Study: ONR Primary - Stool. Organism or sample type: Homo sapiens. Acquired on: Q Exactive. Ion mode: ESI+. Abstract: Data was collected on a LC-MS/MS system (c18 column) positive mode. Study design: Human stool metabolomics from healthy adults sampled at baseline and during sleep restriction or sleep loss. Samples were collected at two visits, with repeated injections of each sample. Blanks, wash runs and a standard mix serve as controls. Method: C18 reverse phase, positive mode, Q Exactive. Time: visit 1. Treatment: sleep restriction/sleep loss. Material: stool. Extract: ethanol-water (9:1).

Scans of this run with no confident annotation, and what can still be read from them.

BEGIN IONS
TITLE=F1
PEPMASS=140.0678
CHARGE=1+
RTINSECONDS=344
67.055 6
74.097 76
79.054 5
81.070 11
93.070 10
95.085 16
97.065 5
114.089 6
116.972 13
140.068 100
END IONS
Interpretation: Tentative composition C5H11NNaO2+. The call may need more than this one scan. Some main peaks are unassigned, so the spectrum may be mixed.

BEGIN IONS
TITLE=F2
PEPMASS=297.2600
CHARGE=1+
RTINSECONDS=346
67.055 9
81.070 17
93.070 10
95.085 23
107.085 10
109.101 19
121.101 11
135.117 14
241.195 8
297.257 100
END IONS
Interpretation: Tentative composition C22H33+.
Fragment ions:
67.055 C5H7+
81.070 C6H9+
93.070 C7H9+
95.085 C7H11+
107.085 C8H11+
109.101 C8H13+
121.101 C9H13+
135.117 C10H15+
241.195 C18H25+ (C4H8 lost)
297.257 precursor

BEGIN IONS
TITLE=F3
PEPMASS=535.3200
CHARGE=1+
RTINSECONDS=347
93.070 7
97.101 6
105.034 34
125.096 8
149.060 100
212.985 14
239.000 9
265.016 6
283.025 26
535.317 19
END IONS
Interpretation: Fragments with one fitting formula: 125.096 C8H13O+, 97.101 C7H13+, 93.070 C7H9+. Formula: undetermined. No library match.

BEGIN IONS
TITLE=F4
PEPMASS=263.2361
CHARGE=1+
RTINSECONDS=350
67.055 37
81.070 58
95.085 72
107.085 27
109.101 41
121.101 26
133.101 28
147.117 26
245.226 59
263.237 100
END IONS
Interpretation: The ion is C18H31O+. Class: Fatty Acyls.
Fragment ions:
67.055 C5H7+
81.070 C6H9+
95.085 C7H11+
107.085 C8H11+
109.101 C8H13+
121.101 C9H13+
133.101 C10H13+
147.117 C11H15+
245.226 C18H29+ (H2O lost)
263.237 precursor

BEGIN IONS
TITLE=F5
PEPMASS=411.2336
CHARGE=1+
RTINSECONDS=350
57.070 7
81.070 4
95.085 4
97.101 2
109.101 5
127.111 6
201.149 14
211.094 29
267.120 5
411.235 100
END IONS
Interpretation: Tentative composition C20H36NaO7+.
Fragment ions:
57.070 C4H9+
81.070 C6H9+
95.085 C7H11+
97.101 C7H13+
109.101 C8H13+
127.111 C8H15O+
201.149 C11H21O3+
211.094 C9H16NaO4+
267.120 C12H20NaO5+
411.235 precursor

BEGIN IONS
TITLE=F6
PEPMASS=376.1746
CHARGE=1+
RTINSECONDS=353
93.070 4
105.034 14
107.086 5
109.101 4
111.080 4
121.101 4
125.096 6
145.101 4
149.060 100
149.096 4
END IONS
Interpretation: Likely Triethylene glycol dibenzoate, O=C(OCCOCCOCCOC(=O)c1ccccc1)c1ccccc1 (C20H22O6, [M+NH4]+). Class: Benzene and substituted derivatives.
Possible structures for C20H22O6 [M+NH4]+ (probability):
0.79 Triethylene glycol dibenzoate, O=C(OCCOCCOCCOC(=O)c1ccccc1)c1ccccc1
0.21 other
Fragment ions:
93.070 C7H9+
105.034 C7H5O+ benzoyl
107.086 C8H11+
121.101 C9H13+
125.096 C8H13O+
145.101 C11H13+
149.060 C9H9O2+ (piece *CCOC(=O)c1ccccc1)

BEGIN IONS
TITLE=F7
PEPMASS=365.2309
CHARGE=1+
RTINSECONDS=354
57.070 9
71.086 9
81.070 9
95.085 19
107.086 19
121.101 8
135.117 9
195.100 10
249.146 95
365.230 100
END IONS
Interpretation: Fragments with one fitting formula: 135.117 C10H15+, 121.101 C9H13+, 107.086 C8H11+, 95.085 C7H11+, 81.070 C6H9+, 71.086 C5H11+, 57.070 C4H9+. Formula: undetermined. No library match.

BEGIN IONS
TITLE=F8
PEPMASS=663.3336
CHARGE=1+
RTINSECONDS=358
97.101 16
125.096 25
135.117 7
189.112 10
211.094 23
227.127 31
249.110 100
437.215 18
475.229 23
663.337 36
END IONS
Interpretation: Likely formula C33H52O12 ([M+Na]+, ion C33H52NaO12+). This ion alone may not settle the call.
Fragment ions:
97.101 C7H13+
125.096 C8H13O+
135.117 C10H15+
189.112 C9H17O4+
211.094 C9H16NaO4+
227.127 C12H19O4+
249.110 C12H18NaO4+
475.229 C24H36NaO8+
663.337 precursor

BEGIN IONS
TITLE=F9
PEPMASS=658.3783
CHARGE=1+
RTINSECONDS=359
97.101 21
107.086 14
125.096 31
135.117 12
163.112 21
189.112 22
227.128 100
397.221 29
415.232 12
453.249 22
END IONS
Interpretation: Likely formula C33H52O12 ([M+NH4]+, ion C33H56NO12+). A better scan would help confirm this.
Fragment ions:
97.101 C7H13+
107.086 C8H11+
125.096 C8H13O+
135.117 C10H15+
163.112 C11H15O+
189.112 C9H17O4+
227.128 C12H19O4+
397.221 C21H33O7+
415.232 C21H35O8+
453.249 C24H37O8+

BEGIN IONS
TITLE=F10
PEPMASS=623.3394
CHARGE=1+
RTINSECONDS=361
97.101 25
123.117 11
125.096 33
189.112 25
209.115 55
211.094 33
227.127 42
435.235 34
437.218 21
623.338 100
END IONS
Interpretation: Likely formula C31H52O11 ([M+Na]+, ion C31H52NaO11+).
Fragment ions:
97.101 C7H13+
123.117 C9H15+
125.096 C8H13O+
189.112 C9H17O4+
209.115 C10H18NaO3+
211.094 C9H16NaO4+
227.127 C12H19O4+
435.235 C22H36NaO7+
437.218 C23H33O8+
623.338 precursor

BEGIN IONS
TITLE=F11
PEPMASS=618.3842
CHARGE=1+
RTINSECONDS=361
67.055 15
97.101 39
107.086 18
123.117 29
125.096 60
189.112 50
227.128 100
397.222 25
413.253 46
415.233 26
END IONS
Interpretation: Tentative composition C31H56NO11+.
Fragment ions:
67.055 C5H7+
97.101 C7H13+
107.086 C8H11+
123.117 C9H15+
125.096 C8H13O+
189.112 C9H17O4+
227.128 C12H19O4+
397.222 C21H33O7+
413.253 C22H37O7+
415.233 C21H35O8+

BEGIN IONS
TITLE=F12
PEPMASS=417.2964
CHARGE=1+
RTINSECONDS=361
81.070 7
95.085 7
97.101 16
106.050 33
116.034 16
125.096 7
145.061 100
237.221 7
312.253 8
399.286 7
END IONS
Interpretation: Likely formula C21H40N2O6 ([M+H]+, ion C21H41N2O6+). A better scan would help confirm this.
Possible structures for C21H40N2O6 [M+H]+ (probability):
0.11 CCCCCCCCCCCCCC(O)CC(=O)NCC(=O)NC(CO)C(=O)O (in silico)
0.04 CC(C)CCCCCCCCCCC(O)CC(=O)NCC(=O)NC(CO)C(=O)O (in silico)
0.85 other
Fragment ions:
81.070 C6H9+
95.085 C7H11+
97.101 C7H13+
106.050 C3H8NO3+
116.034 C4H6NO3+
125.096 C8H13O+
145.061 C5H9N2O3+
237.221 C16H29O+
312.253 C18H34NO3+
399.286 C21H39N2O5+ (H2O lost)

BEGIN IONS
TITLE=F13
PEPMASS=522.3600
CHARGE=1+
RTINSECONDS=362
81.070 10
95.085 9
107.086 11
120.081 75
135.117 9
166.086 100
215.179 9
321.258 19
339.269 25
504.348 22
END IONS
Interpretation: [M+H-H2O]+ of C33H49NO5; probably Phenylalanine conjugated chenodeoxycholic acid, CC(CCC(=O)NC(Cc1ccccc1)C(=O)O)C1CCC2C3C(O)CC4CC(O)CCC4(C)C3CCC12C or a near isomer. Class: Steroids and steroid derivatives.
Possible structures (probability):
0.10 Phe-DCA, CC(CCC(=O)NC(Cc1ccccc1)C(=O)O)C1CCC2C3CCC4CC(O)CCC4(C)C3CC(O)C12C as [M+H-H2O]+
0.09 CC(CCC(=O)NC(Cc1ccccc1)C(=O)O)C1CCC2C3CC=C4CC(O)CCC4(C)C3CCC12C as [M+H]+
0.05 Phenylalanine conjugated chenodeoxycholic acid, CC(CCC(=O)NC(Cc1ccccc1)C(=O)O)C1CCC2C3C(O)CC4CC(O)CCC4(C)C3CCC12C as [M+H-H2O]+
0.76 other
Fragment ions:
81.070 C6H9+
95.085 C7H11+
107.086 C8H11+
120.081 C8H10N+
135.117 C10H15+
166.086 C9H12NO2+
215.179 C16H23+
321.258 C24H33+
339.269 C24H35O+
504.348 C33H46NO3+ (H2O lost)

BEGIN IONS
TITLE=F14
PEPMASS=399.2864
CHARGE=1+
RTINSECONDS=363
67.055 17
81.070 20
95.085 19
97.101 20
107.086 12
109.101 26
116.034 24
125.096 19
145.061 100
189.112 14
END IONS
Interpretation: Tentative composition C21H39N2O5+. This ion alone may not settle the call.
Fragment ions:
67.055 C5H7+
81.070 C6H9+
95.085 C7H11+
97.101 C7H13+
107.086 C8H11+
109.101 C8H13+
116.034 C4H6NO3+
125.096 C8H13O+
145.061 C5H9N2O3+
189.112 C9H17O4+

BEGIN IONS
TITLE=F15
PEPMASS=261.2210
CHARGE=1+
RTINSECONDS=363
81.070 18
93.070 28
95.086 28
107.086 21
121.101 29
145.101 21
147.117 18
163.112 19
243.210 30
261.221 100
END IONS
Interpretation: A weak lead: FA 18:3, C18H30O2, [M+H-H2O]+.
Fragment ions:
81.070 C6H9+
93.070 C7H9+
95.086 C7H11+
107.086 C8H11+
121.101 C9H13+
145.101 C11H13+
147.117 C11H15+
163.112 C11H15O+ (C7H14 lost)
243.210 C18H27+ (H2O lost)
261.221 precursor

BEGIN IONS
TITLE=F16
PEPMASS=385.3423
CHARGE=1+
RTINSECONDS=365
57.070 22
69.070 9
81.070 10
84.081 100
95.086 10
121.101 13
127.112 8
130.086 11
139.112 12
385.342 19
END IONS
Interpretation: [M+H]+ of C22H44N2O3; probably Lys-C16:0, CCCCCCCCCCCCCCCC(=O)NC(CCCCN)C(=O)O or a near isomer. Class: Carboxylic acids and derivatives.
Fragment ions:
57.070 C4H9+
69.070 C5H9+
81.070 C6H9+
84.081 C5H10N+
95.086 C7H11+
121.101 C9H13+
127.112 C8H15O+
130.086 C6H12NO2+
139.112 C9H15O+
385.342 precursor

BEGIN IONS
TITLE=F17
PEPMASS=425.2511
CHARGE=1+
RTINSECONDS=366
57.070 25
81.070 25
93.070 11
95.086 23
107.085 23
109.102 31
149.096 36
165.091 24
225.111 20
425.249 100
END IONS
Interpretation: Fragments with one fitting formula: 149.096 C10H13O+, 109.102 C8H13+, 107.085 C8H11+, 95.086 C7H11+, 93.070 C7H9+, 81.070 C6H9+, 57.070 C4H9+. Formula: undetermined. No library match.

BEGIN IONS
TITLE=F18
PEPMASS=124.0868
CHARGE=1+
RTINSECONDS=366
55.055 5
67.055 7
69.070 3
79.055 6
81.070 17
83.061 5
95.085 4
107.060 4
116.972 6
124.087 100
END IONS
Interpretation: Likely formula C6H9N3 ([M+H]+, ion C6H10N3+).

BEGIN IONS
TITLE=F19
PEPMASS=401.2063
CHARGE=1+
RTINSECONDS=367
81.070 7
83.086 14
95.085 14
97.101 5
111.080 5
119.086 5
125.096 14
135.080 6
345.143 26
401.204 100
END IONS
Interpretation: Neutral losses: C4H8 to 345.143. Fragments with one fitting formula: 135.080 C9H11O+, 125.096 C8H13O+, 119.086 C9H11+, 111.080 C7H11O+, 97.101 C7H13+, 95.085 C7H11+, 83.086 C6H11+, 81.070 C6H9+. Formula: undetermined. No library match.

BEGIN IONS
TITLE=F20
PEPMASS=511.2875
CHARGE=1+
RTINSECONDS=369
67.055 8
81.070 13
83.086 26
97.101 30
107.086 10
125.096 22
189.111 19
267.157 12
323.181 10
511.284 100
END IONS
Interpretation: Fragments with one fitting formula: 125.096 C8H13O+, 107.086 C8H11+, 97.101 C7H13+, 83.086 C6H11+, 81.070 C6H9+, 67.055 C5H7+. Formula: undetermined. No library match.

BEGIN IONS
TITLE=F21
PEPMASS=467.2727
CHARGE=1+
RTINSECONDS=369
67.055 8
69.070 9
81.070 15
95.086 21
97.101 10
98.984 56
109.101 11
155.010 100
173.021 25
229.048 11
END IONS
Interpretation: Tentative composition C22H40N2NaO7+. This ion alone may not settle the call.
Fragment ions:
67.055 C5H7+
69.070 C5H9+
81.070 C6H9+
95.086 C7H11+
97.101 C7H13+
109.101 C8H13+

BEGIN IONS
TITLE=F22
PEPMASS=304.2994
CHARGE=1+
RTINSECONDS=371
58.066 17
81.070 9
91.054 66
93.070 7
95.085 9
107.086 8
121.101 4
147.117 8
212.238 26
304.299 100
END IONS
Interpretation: [M]+ of C21H38N; probably Benzododecinium, CCCCCCCCCCCC[N+](C)(C)Cc1ccccc1 or a near isomer. Class: Benzene and substituted derivatives.
Possible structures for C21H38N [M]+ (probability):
0.89 Benzododecinium, CCCCCCCCCCCC[N+](C)(C)Cc1ccccc1
0.11 other
Fragment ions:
58.066 C3H8N+
81.070 C6H9+
91.054 C7H7+
93.070 C7H9+
95.085 C7H11+
107.086 C8H11+
121.101 C9H13+
147.117 C11H15+
212.238 C14H30N+ (C7H8 lost)
304.299 precursor

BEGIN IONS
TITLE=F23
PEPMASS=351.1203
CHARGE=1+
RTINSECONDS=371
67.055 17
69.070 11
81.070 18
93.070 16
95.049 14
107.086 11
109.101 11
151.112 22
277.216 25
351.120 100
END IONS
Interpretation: Fragments with one fitting formula: 151.112 C10H15O+, 109.101 C8H13+, 107.086 C8H11+, 95.049 C6H7O+, 93.070 C7H9+, 81.070 C6H9+, 69.070 C5H9+, 67.055 C5H7+. Formula: undetermined. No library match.

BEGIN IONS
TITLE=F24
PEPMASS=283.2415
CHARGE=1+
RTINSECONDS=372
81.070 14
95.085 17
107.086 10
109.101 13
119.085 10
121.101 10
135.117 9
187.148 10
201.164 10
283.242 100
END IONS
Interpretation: Tentative composition C21H31+.
Fragment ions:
81.070 C6H9+
95.085 C7H11+
107.086 C8H11+
109.101 C8H13+
119.085 C9H11+
121.101 C9H13+
135.117 C10H15+
187.148 C14H19+ (C7H12 lost)
201.164 C15H21+ (C6H10 lost)
283.242 precursor

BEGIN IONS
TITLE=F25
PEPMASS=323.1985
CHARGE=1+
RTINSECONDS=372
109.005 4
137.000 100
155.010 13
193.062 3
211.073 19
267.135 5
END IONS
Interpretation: Likely butyl 3-dibutoxyphosphorylpropanoate, CCCCOC(=O)CCP(=O)(OCCCC)OCCCC (C15H31O5P, [M+H]+). Class: Organic phosphonic acids and derivatives.
Possible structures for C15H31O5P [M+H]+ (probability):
0.73 butyl 3-dibutoxyphosphorylpropanoate, CCCCOC(=O)CCP(=O)(OCCCC)OCCCC
0.27 other
Fragment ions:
109.005 C2H6O3P+
137.000 C3H6O4P+
155.010 C3H8O5P+
211.073 C7H16O5P+
267.135 C11H24O5P+ (C4H8 lost)

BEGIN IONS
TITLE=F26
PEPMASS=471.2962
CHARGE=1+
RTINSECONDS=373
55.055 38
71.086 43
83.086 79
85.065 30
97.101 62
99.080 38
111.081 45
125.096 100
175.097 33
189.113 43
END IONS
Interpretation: Fragments with one fitting formula: 125.096 C8H13O+, 111.081 C7H11O+, 99.080 C6H11O+, 97.101 C7H13+, 85.065 C5H9O+, 83.086 C6H11+, 71.086 C5H11+, 55.055 C4H7+. Candidate ion formulas, none certain: C25H43O8+, score 0.29; C26H39N4O4+, score 0.17. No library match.

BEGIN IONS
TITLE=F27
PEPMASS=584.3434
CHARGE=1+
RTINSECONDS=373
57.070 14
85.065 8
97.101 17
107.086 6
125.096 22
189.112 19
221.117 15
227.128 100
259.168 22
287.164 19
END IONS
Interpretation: Likely formula C30H46O10 ([M+NH4]+, ion C30H50NO10+).
Fragment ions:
57.070 C4H9+
85.065 C5H9O+
97.101 C7H13+
107.086 C8H11+
125.096 C8H13O+
189.112 C9H17O4+
221.117 C13H17O3+
227.128 C12H19O4+
287.164 C18H23O3+

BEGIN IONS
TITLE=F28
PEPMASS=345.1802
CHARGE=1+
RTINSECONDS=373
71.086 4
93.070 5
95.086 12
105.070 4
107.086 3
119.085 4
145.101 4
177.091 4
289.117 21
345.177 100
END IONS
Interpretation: Neutral losses: C4H8 to 289.117. Fragments with one fitting formula: 145.101 C11H13+, 119.085 C9H11+, 107.086 C8H11+, 105.070 C8H9+, 95.086 C7H11+, 93.070 C7H9+, 71.086 C5H11+. Formula: undetermined. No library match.

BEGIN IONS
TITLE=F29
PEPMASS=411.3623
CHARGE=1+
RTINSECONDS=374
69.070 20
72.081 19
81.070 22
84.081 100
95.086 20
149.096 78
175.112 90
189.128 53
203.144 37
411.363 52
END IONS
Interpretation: Fragments with one fitting formula: 149.096 C10H13O+, 95.086 C7H11+, 84.081 C5H10N+, 81.070 C6H9+, 72.081 C4H10N+, 69.070 C5H9+. Formula: undetermined. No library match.

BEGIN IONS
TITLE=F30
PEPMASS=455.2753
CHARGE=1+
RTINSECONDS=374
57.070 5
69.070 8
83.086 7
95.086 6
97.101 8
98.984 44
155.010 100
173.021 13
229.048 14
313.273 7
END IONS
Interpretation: A weak lead: LPG O-15:1, C21H43O8P, [M+H]+.
Fragment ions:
57.070 C4H9+
69.070 C5H9+
83.086 C6H11+
95.086 C7H11+
97.101 C7H13+
98.984 H4O4P+
155.010 C3H8O5P+
173.021 C3H10O6P+
229.048 C6H14O7P+
313.273 C19H37O3+
